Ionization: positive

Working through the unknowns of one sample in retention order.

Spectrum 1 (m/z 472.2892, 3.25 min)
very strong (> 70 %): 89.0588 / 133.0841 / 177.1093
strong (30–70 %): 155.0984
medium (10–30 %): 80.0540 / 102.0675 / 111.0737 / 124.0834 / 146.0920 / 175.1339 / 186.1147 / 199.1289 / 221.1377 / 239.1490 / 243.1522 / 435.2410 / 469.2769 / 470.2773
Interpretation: Tentative composition C24H42NO8+. A better scan would help confirm this. Much of the strong signal is not assigned to this ion.

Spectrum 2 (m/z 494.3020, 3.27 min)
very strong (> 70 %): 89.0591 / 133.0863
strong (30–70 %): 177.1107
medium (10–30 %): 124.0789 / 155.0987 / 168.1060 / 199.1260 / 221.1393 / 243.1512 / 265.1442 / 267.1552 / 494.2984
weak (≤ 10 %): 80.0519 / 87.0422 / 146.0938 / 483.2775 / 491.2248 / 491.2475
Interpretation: Low-mass fragments fit 133.0863 C6H13O3+, 89.0591 C4H9O2+. Commonly read as 133.0863 (polyethylene glycol unit), 89.0591 (polyethylene glycol unit), though other structures fit.

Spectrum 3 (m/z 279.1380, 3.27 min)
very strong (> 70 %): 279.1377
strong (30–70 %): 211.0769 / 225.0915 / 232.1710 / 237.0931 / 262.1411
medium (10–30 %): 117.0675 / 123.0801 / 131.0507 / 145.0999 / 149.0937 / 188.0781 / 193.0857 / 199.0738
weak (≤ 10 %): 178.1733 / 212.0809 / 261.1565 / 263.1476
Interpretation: Tentative composition C19H19O2+. A better scan would help confirm this.

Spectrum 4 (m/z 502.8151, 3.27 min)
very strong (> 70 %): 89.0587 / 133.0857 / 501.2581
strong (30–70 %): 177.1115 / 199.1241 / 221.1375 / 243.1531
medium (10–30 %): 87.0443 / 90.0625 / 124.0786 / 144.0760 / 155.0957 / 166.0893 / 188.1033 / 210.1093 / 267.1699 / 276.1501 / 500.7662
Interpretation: Low-mass fragments fit 144.0760 C5H10N3O2+, 133.0857 C6H13O3+, 87.0443 C4H7O2+. Commonly read as 133.0857 (polyethylene glycol unit), though other structures fit.

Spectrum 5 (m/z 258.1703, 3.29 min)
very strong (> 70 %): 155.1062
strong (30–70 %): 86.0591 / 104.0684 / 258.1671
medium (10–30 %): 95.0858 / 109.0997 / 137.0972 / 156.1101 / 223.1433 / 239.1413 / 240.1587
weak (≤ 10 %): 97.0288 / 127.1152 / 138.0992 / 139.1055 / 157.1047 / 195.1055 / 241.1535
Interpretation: Mass differences fit H2O to 240.1587. Low-mass fragments fit 155.1062 C9H15O2+, 97.0288 C5H5O2+, 95.0858 C7H11+.

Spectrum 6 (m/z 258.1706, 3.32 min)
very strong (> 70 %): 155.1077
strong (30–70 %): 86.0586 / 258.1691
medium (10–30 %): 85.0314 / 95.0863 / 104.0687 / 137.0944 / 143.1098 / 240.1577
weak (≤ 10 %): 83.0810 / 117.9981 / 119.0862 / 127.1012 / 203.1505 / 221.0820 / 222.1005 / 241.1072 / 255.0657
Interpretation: Composition C13H24NO4+; not identified further. A better scan would help confirm this.

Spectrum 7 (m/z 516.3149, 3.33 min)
very strong (> 70 %): 133.0853 [C6H13O3+] / 177.1120 [C8H17O4+]
strong (30–70 %): 89.0597 [C4H9O2+] / 155.1010
medium (10–30 %): 87.0429 / 102.0687 / 134.0867 / 199.1243 / 221.1392 / 265.1646 [C12H25O6+]
weak (≤ 10 %): 80.0538 / 124.0786 / 146.0953 [C10H12N+] / 211.1662 / 243.1515 / 307.1071 / 509.8014 / 513.2336
Interpretation: Tentative composition C26H46NO9+. A better scan would help confirm this.

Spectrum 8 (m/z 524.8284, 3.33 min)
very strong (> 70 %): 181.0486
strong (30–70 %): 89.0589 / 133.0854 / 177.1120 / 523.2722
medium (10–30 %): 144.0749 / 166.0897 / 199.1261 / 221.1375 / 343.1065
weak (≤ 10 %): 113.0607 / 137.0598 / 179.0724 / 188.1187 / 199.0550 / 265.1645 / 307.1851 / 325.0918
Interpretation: Low-mass fragments fit 137.0598 C8H9O2+, 89.0589 C4H9O2+. Commonly read as 89.0589 (polyethylene glycol unit), though other structures fit.

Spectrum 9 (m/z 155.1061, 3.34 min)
very strong (> 70 %): 155.1064 [precursor]
strong (30–70 %): 95.0840 / 109.1007 [C8H13+ (CH2O2 lost)]
medium (10–30 %): 85.0279 [C4H5O2+ (C5H10 lost)] / 99.0789 / 137.0955 [C9H13O+ (H2O lost)]
weak (≤ 10 %): 83.0488 [C5H7O+ (C4H8O lost)] / 87.0754 / 93.0700 [C7H9+ (C2H6O2 lost)] / 96.0528 / 96.0887 / 100.0472 / 101.0618 / 107.0862 [C8H11+ (CH4O2 lost)] / 110.0696 / 113.0597 [C6H9O2+ (C3H6 lost)] / 119.0847 [C9H11+ (2 H2O lost)] / 127.1196
Interpretation: C9H15O2+; most likely C9H14O2 as [M+H]+. No structure assigned. Likely class: Lactones. A better scan would help confirm this.
Chance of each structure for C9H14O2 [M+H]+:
5-pent-1-enyloxolan-2-one, CCCC=CC1CCC(=O)O1 14%
5-(3-methylbut-1-enyl)oxolan-2-one, CC(C)C=CC1CCC(=O)O1 3%
something else 83%

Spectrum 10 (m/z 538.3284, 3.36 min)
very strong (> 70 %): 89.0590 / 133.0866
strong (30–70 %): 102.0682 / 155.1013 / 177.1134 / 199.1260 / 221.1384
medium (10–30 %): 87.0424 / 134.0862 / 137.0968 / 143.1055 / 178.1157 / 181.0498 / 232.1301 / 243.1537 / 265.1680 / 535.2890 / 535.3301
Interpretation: Low-mass fragments fit 89.0590 C4H9O2+. Commonly read as 89.0590 (polyethylene glycol unit), though other structures fit.

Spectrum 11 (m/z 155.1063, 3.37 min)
very strong (> 70 %): 155.1069 [precursor]
strong (30–70 %): 95.0850 [C7H11+ (C2H4O2 lost)] / 109.0998 / 137.0966 [C9H13O+ (H2O lost)]
medium (10–30 %): 85.0267 / 93.0677 / 99.0803 [C6H11O+ (C3H4O lost)] / 119.0868 / 127.1101
weak (≤ 10 %): 83.0837 / 91.0522 / 95.0514 / 99.0422 / 101.0609 / 113.0590 [C6H9O2+ (C3H6 lost)] / 134.0417 / 138.0974 / 140.0609
Interpretation: C9H15O2+; most likely C9H14O2 as [M+H]+. No structure assigned. Likely class: Lactones. A better scan would help confirm this.
Chance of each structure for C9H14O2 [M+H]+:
Octahydrocoumarin, trans-(-)-, O=C1CCC2CCCCC2O1 30%
5-pent-1-enyloxolan-2-one, CCCC=CC1CCC(=O)O1 16%
5-(3-methylbut-1-enyl)oxolan-2-one, CC(C)C=CC1CCC(=O)O1 4%
5-(2,2-dimethylcyclopropyl)oxolan-2-one, CC1(C)CC1C1CCC(=O)O1 3%
something else 47%

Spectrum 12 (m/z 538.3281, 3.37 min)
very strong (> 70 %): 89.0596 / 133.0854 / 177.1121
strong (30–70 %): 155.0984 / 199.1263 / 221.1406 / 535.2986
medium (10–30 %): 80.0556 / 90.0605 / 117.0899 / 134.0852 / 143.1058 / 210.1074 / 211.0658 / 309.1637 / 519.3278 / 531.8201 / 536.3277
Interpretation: Low-mass fragments fit 89.0596 C4H9O2+. Commonly read as 89.0596 (polyethylene glycol unit), though other structures fit.

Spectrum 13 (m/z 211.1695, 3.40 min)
very strong (> 70 %): 135.1171 [C10H15+ (C3H8O2 lost)] / 211.1692 [precursor]
strong (30–70 %): 109.0996 / 133.1017 [C10H13+ (C3H10O2 lost)] / 137.0972 / 175.1472 [C13H19+ (2 H2O lost)] / 193.1588 [C13H21O+ (H2O lost)]
medium (10–30 %): 95.0836 / 109.0658 / 119.0851 / 151.1102 / 151.1460 / 153.1242
weak (≤ 10 %): 83.0485 [C5H7O+ (C8H16O lost)] / 96.0887 / 121.0973 / 149.1284 / 194.1644
Interpretation: C13H23O2+; most likely C13H22O2 as [M+H]+. No structure assigned. A better scan would help confirm this.

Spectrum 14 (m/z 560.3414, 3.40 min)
very strong (> 70 %): 89.0580 / 133.0855 [C6H13O3+] / 177.1119 [C8H17O4+]
strong (30–70 %): 155.0993 / 199.1264 / 221.1382 [C10H21O5+]
medium (10–30 %): 80.0551 / 102.0669 / 121.0629 / 131.0707 [C6H11O3+] / 243.1513 / 331.1168 / 349.1968 / 557.3148 / 558.3418
weak (≤ 10 %): 164.1051 / 265.1591 [C19H21O+] / 557.2920
Interpretation: Tentative composition C28H50NO10+. A better scan would help confirm this.

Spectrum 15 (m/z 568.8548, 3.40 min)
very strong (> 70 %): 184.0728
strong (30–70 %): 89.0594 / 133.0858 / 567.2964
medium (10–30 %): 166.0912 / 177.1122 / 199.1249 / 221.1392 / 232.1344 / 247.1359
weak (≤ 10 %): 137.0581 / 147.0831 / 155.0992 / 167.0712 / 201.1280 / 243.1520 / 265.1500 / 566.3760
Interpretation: Low-mass fragments fit 133.0858 C6H13O3+, 89.0594 C4H9O2+. Commonly read as 133.0858 (polyethylene glycol unit), 89.0594 (polyethylene glycol unit), though other structures fit.

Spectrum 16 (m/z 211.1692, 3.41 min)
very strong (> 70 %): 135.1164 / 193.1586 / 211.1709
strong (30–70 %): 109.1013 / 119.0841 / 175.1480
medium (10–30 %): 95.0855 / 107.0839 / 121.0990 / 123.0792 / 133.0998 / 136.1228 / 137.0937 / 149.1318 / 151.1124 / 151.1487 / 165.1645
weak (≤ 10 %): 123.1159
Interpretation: Mass differences fit H2O to 193.1586, 2 H2O to 175.1480, CH2O2 to 165.1645, C2H4O2 to 151.1487. Ranked ion formulas (unconfirmed): C13H23O2+ (47% of fragment height). Assuming C13H23O2+: assigned ions: 193.1586 C13H21O+, 175.1480 C13H19+, 151.1487 C11H19+, 151.1124 C10H15O+, 149.1318 C11H17+, 135.1164 C10H15+, 123.1159 C9H15+, 109.1013 C8H13+, 95.0855 C7H11+.

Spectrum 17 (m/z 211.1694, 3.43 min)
very strong (> 70 %): 109.1002 [C8H13+ (C5H10O2 lost)] / 135.1168 [C10H15+ (C3H8O2 lost)] / 193.1591 [C13H21O+ (H2O lost)] / 211.1693 [precursor]
strong (30–70 %): 137.0929 / 175.1492
medium (10–30 %): 107.0853 [C8H11+ (C5H12O2 lost)] / 119.0853 / 123.0773 / 133.1010 [C10H13+ (C3H10O2 lost)] / 136.1207 / 151.1124 [C10H15O+ (C3H8O lost)] / 151.1492 / 165.1616
weak (≤ 10 %): 95.0896 / 110.1054 / 121.0990 / 153.0920
Interpretation: C13H23O2+; most likely C13H22O2 as [M+H]+. No structure assigned. A better scan would help confirm this.

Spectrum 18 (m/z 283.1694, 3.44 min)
very strong (> 70 %): 107.0482 [C7H7O+ (C12H16O lost)]
strong (30–70 %): 283.1694 [precursor]
medium (10–30 %): 189.1287
weak (≤ 10 %): 108.0493 / 133.0645 [C9H9O+ (C10H14O lost)] / 147.0803 [C10H11O+ (C9H12O lost)] / 190.1278
Interpretation: Composition C19H23O2+; not identified further. A better scan would help confirm this.

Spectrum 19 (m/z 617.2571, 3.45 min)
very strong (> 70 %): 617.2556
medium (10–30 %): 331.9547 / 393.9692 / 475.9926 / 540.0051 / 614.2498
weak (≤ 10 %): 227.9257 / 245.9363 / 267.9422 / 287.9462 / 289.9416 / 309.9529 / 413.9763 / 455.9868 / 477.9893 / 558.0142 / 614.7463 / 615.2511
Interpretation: Tentative composition C30H42NaO12+. A better scan would help confirm this.

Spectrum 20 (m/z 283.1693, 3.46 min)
very strong (> 70 %): 107.0488 [C7H7O+ (C12H16O lost)]
strong (30–70 %): 283.1673 [precursor]
medium (10–30 %): 189.1259
weak (≤ 10 %): 108.0520 / 133.0650 [C9H9O+ (C10H14O lost)] / 147.0858 / 173.0940 / 190.1295 / 281.1554
Interpretation: Tentative composition C19H23O2+. A better scan would help confirm this.
Chance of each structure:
4-[1-(4-hydroxyphenyl)-3-methylcyclohexyl]phenol, CC1CCCC(c2ccc(O)cc2)(c2ccc(O)cc2)C1 as [M+H]+ 4%
Centrolobol, Oc1ccc(CCCCC(O)CCc2ccc(O)cc2)cc1 as [M+H-H2O]+ 3%
4-[1-(4-hydroxyphenyl)-4-methylcyclohexyl]phenol, CC1CCC(c2ccc(O)cc2)(c2ccc(O)cc2)CC1 as [M+H]+ 3%
something else 90%

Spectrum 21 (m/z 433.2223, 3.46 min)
very strong (> 70 %): 307.1690 [C21H23O2+ (C3H10O5 lost)]
strong (30–70 %): 107.0481 [C7H7O+]
medium (10–30 %): 131.0495 [C9H7O+] / 133.0634 / 187.1100 / 308.1717 / 349.1771 / 361.1795 [C24H25O3+ (H8O4 lost)] / 379.1910 [C24H27O4+ (3 H2O lost)]
weak (≤ 10 %): 147.0786 / 173.0974 / 185.0558 / 189.1285 / 213.1310 / 319.1682 [C22H23O2+ (C2H10O5 lost)] / 350.1837 / 362.1825 / 433.2218 [precursor]
Interpretation: C24H33O7+; most likely C24H32O7 as [M+H]+. No structure assigned. A better scan would help confirm this.

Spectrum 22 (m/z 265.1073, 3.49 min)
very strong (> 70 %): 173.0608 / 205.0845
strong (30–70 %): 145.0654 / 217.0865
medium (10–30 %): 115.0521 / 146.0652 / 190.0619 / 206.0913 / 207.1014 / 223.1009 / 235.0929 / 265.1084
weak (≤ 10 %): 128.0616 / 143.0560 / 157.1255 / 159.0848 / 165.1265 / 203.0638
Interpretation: Composition C14H17O5+; not identified further. A better scan would help confirm this.

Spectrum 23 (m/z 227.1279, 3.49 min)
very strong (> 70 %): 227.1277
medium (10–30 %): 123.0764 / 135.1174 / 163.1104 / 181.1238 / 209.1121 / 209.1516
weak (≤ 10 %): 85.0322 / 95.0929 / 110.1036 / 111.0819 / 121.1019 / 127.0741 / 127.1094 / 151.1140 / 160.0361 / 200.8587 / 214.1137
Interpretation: Composition C12H19O4+; not identified further.

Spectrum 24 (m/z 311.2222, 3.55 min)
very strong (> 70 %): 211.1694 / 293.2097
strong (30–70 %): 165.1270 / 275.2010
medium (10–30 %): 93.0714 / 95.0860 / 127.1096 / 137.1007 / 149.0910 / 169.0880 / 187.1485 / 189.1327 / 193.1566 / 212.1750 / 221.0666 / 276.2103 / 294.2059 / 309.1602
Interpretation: C18H31O4+; most likely C18H30O4 as [M+H]+. No structure assigned.

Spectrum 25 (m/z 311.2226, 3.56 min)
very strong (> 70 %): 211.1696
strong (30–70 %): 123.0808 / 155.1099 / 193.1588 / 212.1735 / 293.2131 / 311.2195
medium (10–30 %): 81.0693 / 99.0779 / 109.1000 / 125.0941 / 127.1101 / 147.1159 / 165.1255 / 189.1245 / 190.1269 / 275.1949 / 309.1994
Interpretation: Composition C18H31O4+; not identified further. A better scan would help confirm this. Much of the strong signal is not assigned to this ion.
